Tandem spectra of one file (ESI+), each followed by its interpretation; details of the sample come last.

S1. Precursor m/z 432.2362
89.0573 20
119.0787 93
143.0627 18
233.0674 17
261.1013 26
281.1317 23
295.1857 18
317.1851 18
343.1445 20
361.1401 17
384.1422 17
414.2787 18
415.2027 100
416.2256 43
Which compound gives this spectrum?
Tentative composition C24H34NO6+. A better scan would help confirm this. RT = 312 s

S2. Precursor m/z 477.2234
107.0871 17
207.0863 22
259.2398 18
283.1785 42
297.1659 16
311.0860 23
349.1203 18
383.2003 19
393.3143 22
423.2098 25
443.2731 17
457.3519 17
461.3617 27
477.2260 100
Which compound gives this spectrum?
Fragments with one fitting formula: 107.0871 C8H11+. RT = 433 s

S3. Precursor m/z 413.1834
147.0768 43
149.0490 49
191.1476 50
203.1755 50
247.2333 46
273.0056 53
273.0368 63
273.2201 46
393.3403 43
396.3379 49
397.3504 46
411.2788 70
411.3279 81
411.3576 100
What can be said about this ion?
Tentative composition C22H31NaO4P+. A better scan would help confirm this. RT = 451 s

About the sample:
Sample origin: Homo sapiens
Acquired on: maXis
Preparation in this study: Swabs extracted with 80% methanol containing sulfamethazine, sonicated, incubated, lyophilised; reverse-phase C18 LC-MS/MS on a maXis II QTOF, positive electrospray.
Clinical group: deceased
Extract: 80% methanol
Treatment: decomposition of donor body outdoors
Material: skin swab
Method: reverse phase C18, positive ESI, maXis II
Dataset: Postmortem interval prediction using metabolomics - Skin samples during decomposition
